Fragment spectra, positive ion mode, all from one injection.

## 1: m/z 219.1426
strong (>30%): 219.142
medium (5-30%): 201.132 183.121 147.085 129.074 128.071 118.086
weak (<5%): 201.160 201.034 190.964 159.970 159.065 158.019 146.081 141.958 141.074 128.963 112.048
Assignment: Best ion formula, uncertain: C10H20NO4+. The selected precursor is its M+1 isotope peak. Elutes at 40 s.

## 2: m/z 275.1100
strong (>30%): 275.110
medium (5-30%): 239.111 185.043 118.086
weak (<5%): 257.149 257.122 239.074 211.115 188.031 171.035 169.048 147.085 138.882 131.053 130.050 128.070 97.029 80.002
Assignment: By mass alone: 130.050 C5H8NO3+, 118.086 C5H12NO2+, 97.029 C5H5O2+. Elutes at 34 s.

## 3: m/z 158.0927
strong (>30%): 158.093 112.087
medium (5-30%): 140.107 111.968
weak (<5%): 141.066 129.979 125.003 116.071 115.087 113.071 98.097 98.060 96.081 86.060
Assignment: Likely formula C6H11N3O2 ([M+H]+, ion C6H12N3O2+). Confidence 0.82. Elutes at 37 s.
Peak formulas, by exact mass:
- m/z 86.060 C4H8NO+
- m/z 98.060 C5H8NO+
- m/z 112.087 C5H10N3+
- m/z 113.071 C5H9N2O+
- m/z 115.087 C5H11N2O+
- m/z 116.071 C5H10NO2+
- m/z 141.066 C6H9N2O2+
- m/z 158.093 precursor

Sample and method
Sample origin: Serratia plymuthica
Mass spectrometer: Q-Exactive
Preparation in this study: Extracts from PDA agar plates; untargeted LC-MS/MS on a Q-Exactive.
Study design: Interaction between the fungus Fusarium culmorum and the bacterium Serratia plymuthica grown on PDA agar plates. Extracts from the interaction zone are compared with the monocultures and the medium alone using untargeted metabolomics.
Medium: PDA agar
Treatment: monoculture
Project: Fusarium - Serratia Interaction
Tags: Fusarium, Serratia, Microbial Interaction, Non-targted Metabolomics
